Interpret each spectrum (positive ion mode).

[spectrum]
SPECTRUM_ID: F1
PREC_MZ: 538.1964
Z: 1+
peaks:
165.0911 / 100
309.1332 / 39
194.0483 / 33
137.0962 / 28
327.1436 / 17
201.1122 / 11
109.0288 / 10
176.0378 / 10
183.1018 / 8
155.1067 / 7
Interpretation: By mass alone: 155.1067 C9H15O2+, 137.0962 C9H13O+, 109.0288 C6H5O2+. Tentative formulas, best first: C22H36NO12S+, score 0.13. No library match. RT = 299 s

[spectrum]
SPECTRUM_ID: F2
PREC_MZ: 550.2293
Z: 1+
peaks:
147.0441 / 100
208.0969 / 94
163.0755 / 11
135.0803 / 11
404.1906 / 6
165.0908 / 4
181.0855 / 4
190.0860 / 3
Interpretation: Peaks explained: 208.0969 C11H14NO3+, 163.0755 C10H11O2+, 147.0441 C9H7O2+. Ion C27H36NO11+, likely [M+H]+ of C27H35NO11; structure open. Estimated probability 0.74. RT = 316 s

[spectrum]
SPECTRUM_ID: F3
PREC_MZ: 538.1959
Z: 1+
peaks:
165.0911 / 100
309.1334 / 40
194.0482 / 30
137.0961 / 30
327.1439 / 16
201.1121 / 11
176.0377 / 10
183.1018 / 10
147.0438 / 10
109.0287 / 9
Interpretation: By mass alone: 137.0961 C9H13O+, 109.0287 C6H5O2+. Tentative formulas, best first: C22H36NO12S+, score 0.37. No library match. RT = 301 s

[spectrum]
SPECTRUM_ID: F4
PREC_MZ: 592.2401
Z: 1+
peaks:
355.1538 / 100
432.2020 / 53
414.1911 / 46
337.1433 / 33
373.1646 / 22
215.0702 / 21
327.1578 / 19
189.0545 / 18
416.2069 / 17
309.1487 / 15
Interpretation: Neutral losses: C6H8O6 to 416.2069. Ion C29H38NO12+, likely [M+H]+ of C29H37NO12; structure open. Estimated probability 0.76. RT = 315 s

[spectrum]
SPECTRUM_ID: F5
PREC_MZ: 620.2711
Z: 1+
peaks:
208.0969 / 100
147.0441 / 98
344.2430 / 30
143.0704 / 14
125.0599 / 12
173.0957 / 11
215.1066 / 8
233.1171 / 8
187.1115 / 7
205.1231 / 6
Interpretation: Tentative formulas, best first: C31H42NO12+, score 0.64. Under C31H42NO12+: main product ions: 344.2430 C18H34NO5+, 208.0969 C11H14NO3+, 173.0957 C12H13O+, 147.0441 C9H7O2+, 143.0704 C7H11O3+, 125.0599 C7H9O2+. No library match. RT = 315 s

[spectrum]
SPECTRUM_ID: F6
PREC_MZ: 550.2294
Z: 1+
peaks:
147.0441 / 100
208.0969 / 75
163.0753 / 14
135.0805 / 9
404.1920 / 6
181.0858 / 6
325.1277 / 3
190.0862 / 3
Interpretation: Fragments: 208.0969 C11H14NO3+, 163.0753 C10H11O2+, 147.0441 C9H7O2+, 135.0805 C9H11O+. Ion C27H36NO11+, likely [M+H]+ of C27H35NO11; structure open. Estimated probability 0.74. RT = 313 s

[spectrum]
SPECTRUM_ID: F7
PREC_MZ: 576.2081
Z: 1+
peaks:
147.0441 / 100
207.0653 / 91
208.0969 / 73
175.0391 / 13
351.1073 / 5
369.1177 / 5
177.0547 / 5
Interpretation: Assigned ions: 208.0969 C11H14NO3+, 207.0653 C11H11O4+, 147.0441 C9H7O2+. Ion C28H34NO12+, likely [M+H]+ of C28H33NO12; structure open. Likely class: Cinnamic acids and derivatives. Estimated probability 0.71. RT = 299 s

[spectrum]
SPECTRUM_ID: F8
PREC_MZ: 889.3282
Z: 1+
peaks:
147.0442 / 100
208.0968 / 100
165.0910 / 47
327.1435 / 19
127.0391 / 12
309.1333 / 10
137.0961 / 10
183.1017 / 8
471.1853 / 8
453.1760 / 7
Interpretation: Tentative composition C39H62KO18S+. Another ion of the same compound would help confirm this. Estimated probability 0.62. RT = 299 s

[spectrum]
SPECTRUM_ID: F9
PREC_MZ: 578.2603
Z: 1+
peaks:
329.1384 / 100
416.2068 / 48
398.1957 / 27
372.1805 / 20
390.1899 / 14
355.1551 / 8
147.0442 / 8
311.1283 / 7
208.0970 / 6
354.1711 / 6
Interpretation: Neutral losses: C6H10O5 to 416.2068, C6H12O6 to 398.1957. Tentative composition C29H40NO11+. A better scan would help confirm this. Estimated probability 0.76. RT = 301 s

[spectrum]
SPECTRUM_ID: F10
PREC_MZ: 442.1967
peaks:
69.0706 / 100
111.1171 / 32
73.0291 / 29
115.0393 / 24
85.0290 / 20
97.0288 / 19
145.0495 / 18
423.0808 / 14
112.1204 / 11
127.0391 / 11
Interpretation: By mass alone: 111.1171 C8H15+, 73.0291 C3H5O2+, 69.0706 C5H9+. No confident formula. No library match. RT = 309 s

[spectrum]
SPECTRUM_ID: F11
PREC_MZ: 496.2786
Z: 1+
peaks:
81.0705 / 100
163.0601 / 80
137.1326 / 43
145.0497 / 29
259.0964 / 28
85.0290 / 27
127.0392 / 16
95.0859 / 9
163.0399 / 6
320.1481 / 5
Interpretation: Fragments: 259.0964 C15H15O4+, 163.0601 C6H11O5+, 145.0497 C6H9O4+, 137.1326 C10H17+, 85.0290 C4H5O2+, 81.0705 C6H9+. [M+NH4]+ of C22H38O11; a weak lead is Jasminoside N, CC(C)=CCCC(C)=CCOC1OC(COC2OC(CO)C(O)C(O)C2O)C(O)C(O)C1O or something close to it. Estimated probability 0.50. RT = 317 s.
Ranked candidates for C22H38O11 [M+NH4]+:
- Jasminoside N, CC(C)=CCCC(C)=CCOC1OC(COC2OC(CO)C(O)C(O)C2O)C(O)C(O)C1O 0.12
- C=CC(C)(CCC=C(C)C)OC1OC(CO)C(OC2OC(CO)C(O)C(O)C2O)C(O)C1O 0.09
- CC(C)=CCCC(C)=CCOC1OC(CO)C(OC2OC(CO)C(O)C(O)C2O)C(O)C1O 0.06
- C=CC(C)(CCC=C(C)C)OC1OC(COC2OC(CO)C(O)C(O)C2O)C(O)C(O)C1O (in silico) 0.03
- none of these 0.70

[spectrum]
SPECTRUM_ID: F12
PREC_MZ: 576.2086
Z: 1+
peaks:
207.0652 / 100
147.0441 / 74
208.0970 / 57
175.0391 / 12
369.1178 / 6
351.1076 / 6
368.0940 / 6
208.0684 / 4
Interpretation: Main product ions: 208.0970 C11H14NO3+, 207.0652 C11H11O4+, 147.0441 C9H7O2+. Ion C28H34NO12+, likely [M+H]+ of C28H33NO12; structure open. Likely class: Cinnamic acids and derivatives. Estimated probability 0.71. RT = 296 s

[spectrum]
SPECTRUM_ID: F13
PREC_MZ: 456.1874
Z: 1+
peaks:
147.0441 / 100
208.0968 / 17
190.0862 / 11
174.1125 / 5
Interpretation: Tentative composition C21H30NO10+. Estimated probability 0.68. RT = 316 s

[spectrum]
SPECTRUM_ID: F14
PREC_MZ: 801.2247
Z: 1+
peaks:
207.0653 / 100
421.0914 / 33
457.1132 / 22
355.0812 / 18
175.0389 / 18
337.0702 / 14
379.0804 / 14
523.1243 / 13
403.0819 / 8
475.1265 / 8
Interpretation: Main product ions: 457.1132 C23H21O10+, 421.0914 C23H17O8+, 355.0812 C19H15O7+, 337.0702 C19H13O6+, 207.0653 C11H11O4+, 175.0389 C10H7O3+. [M+H]+ of C38H40O19; a weak lead is COc1cc(C=CC(=O)OC2C(c3c(O)c(C4OC(CO)C(O)C(O)C4O)c4oc(-c5ccc(O)cc5)cc(=O)c4c3O)OC(CO)C(O)C2O)cc(OC)c1O or something close to it. Likely class: Flavonoids. Estimated probability 0.52. RT = 298 s.
Ranked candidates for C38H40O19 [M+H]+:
- COc1cc(C=CC(=O)OC2C(c3c(O)c(C4OC(CO)C(O)C(O)C4O)c(O)c4c(=O)cc(-c5ccc(O)cc5)oc34)OC(CO)C(O)C2O)cc(OC)c1O 0.30
- COc1cc(C=CC(=O)OC2C(c3c(O)c(C4OC(CO)C(O)C(O)C4O)c4oc(-c5ccc(O)cc5)cc(=O)c4c3O)OC(CO)C(O)C2O)cc(OC)c1O 0.26
- none of these 0.44

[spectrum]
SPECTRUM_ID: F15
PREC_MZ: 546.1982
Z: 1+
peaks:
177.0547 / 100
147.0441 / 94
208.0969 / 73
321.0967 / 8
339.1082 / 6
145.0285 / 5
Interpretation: Fragments: 339.1082 C16H19O8+, 321.0967 C16H17O7+, 208.0969 C11H14NO3+, 177.0547 C10H9O3+, 147.0441 C9H7O2+, 145.0285 C9H5O2+. Ion C27H32NO11+, likely [M+H]+ of C27H31NO11; structure open. Likely class: Cinnamic acids and derivatives. Estimated probability 0.77. RT = 296 s

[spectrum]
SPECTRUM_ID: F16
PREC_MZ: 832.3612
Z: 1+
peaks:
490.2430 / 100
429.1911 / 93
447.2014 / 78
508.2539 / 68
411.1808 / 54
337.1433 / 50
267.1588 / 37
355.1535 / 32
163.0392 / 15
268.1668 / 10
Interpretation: Neutral losses: C12H20O10 to 508.2539. Peaks explained: 490.2430 C26H36NO8+, 447.2014 C24H31O8+, 429.1911 C24H29O7+. Tentative composition C38H58NO19+. Estimated probability 0.58. RT = 308 s

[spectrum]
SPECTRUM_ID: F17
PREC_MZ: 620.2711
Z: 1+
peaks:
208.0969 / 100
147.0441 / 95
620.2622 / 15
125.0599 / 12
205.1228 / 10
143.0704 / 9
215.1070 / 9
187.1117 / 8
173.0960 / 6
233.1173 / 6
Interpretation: Fragment formulas: 208.0969 C11H14NO3+, 147.0441 C9H7O2+, 125.0599 C7H9O2+. Tentative composition C31H42NO12+. Estimated probability 0.51. RT = 313 s

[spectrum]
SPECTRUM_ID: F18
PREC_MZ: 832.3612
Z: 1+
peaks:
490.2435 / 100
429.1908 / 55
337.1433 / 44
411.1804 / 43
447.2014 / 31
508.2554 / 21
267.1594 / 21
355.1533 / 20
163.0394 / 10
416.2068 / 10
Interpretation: Neutral losses: C12H20O10 to 508.2554. Tentative composition C38H58NO19+. Estimated probability 0.58. RT = 307 s

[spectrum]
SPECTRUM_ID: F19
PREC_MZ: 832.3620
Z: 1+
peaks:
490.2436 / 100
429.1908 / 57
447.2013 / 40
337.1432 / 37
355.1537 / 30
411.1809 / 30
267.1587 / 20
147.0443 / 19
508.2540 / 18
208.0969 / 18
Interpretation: Tentative composition C38H58NO19+. Estimated probability 0.58. RT = 304 s

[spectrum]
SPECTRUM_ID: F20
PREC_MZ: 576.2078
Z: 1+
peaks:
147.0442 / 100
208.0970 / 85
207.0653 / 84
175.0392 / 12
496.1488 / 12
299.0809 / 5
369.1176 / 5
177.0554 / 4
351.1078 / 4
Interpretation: Fragment formulas: 208.0970 C11H14NO3+, 207.0653 C11H11O4+, 175.0392 C10H7O3+, 147.0442 C9H7O2+. Ion C28H34NO12+, likely [M+H]+ of C28H33NO12; structure open. Likely class: Cinnamic acids and derivatives. Estimated probability 0.71. RT = 300 s

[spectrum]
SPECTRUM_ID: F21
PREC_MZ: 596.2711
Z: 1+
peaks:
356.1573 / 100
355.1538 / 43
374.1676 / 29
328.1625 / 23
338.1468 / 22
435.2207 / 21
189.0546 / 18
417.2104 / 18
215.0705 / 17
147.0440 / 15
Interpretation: Fragment formulas: 374.1676 C13H28NO11+, 355.1538 C21H23O5+, 215.0705 C13H11O3+, 189.0546 C11H9O3+, 147.0440 C9H7O2+. Tentative composition C29H42NO12+. RT = 306 s

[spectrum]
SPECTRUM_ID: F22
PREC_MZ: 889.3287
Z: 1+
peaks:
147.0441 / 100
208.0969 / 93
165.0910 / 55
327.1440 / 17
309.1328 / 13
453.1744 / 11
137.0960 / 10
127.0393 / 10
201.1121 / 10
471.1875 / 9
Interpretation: Tentative composition C39H62KO18S+. Another ion of the same compound would help confirm this. Estimated probability 0.55. RT = 297 s

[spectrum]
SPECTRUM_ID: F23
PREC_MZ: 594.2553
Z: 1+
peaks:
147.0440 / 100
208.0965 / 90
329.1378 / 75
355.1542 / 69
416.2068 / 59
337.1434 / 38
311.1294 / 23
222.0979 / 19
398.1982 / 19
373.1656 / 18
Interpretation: Tentative formulas, best first: C29H40NO12+, score 0.75. Under C29H40NO12+: assigned ions: 355.1542 C21H23O5+, 329.1378 C19H21O5+, 208.0965 C11H14NO3+, 147.0440 C9H7O2+. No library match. RT = 297 s

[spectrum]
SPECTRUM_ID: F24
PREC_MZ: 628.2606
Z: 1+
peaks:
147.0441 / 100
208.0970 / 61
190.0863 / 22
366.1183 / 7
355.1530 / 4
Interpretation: Fragments: 208.0970 C11H14NO3+, 147.0441 C9H7O2+. Tentative composition C29H42NO14+. Estimated probability 0.81. RT = 301 s

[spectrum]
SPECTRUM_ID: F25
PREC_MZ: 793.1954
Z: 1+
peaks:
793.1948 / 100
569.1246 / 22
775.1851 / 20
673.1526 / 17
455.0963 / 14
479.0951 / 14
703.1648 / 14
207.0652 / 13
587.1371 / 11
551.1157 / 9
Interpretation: Neutral losses: H2O to 775.1851. Assigned ions: 775.1851 C37H36NaO17+, 673.1526 C33H30NaO14+, 587.1371 C26H28NaO14+, 551.1157 C26H24NaO12+, 479.0951 C23H20NaO10+, 207.0652 C11H11O4+. The ion is C37H38NaO18+. Likely class: Flavonoids. Estimated probability 0.98. RT = 301 s

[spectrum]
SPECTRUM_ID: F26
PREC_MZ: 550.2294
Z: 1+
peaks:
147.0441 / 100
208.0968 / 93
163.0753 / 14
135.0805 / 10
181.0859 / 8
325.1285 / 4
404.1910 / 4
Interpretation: Peaks explained: 208.0968 C11H14NO3+, 163.0753 C10H11O2+, 147.0441 C9H7O2+, 135.0805 C9H11O+. Ion C27H36NO11+, likely [M+H]+ of C27H35NO11; structure open. Estimated probability 0.74. RT = 314 s

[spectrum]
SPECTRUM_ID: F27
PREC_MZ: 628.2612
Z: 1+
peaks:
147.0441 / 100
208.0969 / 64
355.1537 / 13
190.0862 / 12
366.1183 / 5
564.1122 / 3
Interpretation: Tentative composition C29H42NO14+. Estimated probability 0.81. RT = 312 s

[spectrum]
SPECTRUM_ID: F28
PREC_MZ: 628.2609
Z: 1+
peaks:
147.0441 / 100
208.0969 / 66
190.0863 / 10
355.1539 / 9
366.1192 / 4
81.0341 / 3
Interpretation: Assigned ions: 208.0969 C11H14NO3+, 190.0863 C11H12NO2+, 147.0441 C9H7O2+. Tentative composition C29H42NO14+. Estimated probability 0.81. RT = 311 s

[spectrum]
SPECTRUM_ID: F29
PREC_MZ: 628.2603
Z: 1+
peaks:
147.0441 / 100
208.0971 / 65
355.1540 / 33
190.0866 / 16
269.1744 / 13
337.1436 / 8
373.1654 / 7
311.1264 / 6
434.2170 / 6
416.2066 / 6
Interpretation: Fragment formulas: 355.1540 C21H23O5+, 337.1436 C21H21O4+, 269.1744 C15H25O4+, 208.0971 C11H14NO3+, 190.0866 C11H12NO2+, 147.0441 C9H7O2+. Tentative composition C29H42NO14+. Estimated probability 0.81. RT = 302 s

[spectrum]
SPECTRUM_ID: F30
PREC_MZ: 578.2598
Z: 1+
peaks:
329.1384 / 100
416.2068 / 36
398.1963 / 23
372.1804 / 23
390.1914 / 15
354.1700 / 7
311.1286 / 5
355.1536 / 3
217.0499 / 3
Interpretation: Neutral losses: C6H10O5 to 416.2068, C6H12O6 to 398.1963. Tentative composition C29H40NO11+. A better scan would help confirm this. Estimated probability 0.75. RT = 300 s

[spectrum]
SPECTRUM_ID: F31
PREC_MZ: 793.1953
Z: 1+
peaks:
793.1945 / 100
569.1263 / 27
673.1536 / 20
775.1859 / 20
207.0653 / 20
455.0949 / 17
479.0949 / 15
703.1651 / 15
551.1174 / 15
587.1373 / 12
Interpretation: Neutral losses: H2O to 775.1859. Assigned ions: 775.1859 C37H36NaO17+, 587.1373 C26H28NaO14+, 569.1263 C26H26NaO13+, 479.0949 C23H20NaO10+, 455.0949 C21H20NaO10+, 207.0653 C11H11O4+. Ion C37H38NaO18+, likely [M+Na]+ of C37H38O18; structure open. Likely class: Flavonoids. Estimated probability 0.98. RT = 300 s.
Ranked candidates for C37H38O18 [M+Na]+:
- COc1cc(C=CC(=O)OC2C(c3c(O)c(C4OC(CO)C(O)C(O)C4O)c(O)c4c(=O)cc(-c5ccc(O)cc5)oc34)OCC(O)C2O)cc(OC)c1O 0.10
- none of these 0.90

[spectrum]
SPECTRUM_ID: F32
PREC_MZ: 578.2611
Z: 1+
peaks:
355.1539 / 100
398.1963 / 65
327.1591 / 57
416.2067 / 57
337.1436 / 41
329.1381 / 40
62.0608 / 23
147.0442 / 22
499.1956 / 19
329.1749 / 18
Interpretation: Neutral losses: C6H12O6 to 398.1963. Fragments: 398.1963 C23H28NO5+, 355.1539 C21H23O5+, 327.1591 C20H23O4+. Tentative composition C29H40NO11+. Estimated probability 0.78. RT = 305 s

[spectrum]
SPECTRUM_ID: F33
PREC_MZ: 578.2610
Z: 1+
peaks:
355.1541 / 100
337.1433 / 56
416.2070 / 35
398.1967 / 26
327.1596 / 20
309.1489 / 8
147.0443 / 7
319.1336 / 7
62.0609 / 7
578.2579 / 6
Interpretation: Neutral losses: C6H10O5 to 416.2070, C6H12O6 to 398.1967. Main product ions: 416.2070 C23H30NO6+, 355.1541 C21H23O5+, 337.1433 C21H21O4+. Tentative composition C29H40NO11+. Estimated probability 0.78. RT = 317 s

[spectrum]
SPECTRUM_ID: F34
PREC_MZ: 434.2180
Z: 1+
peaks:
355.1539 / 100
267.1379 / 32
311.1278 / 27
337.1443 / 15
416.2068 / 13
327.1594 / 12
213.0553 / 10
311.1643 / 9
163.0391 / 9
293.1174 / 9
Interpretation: Neutral losses: H2O to 416.2068. Fragment formulas: 416.2068 C23H30NO6+, 355.1539 C21H23O5+, 337.1443 C21H21O4+, 267.1379 C18H19O2+. Tentative composition C23H32NO7+. Estimated probability 0.79. RT = 312 s

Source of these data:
Sample origin: Pachystachys lutea
Acquired on: Orbitrap Fusion
Sample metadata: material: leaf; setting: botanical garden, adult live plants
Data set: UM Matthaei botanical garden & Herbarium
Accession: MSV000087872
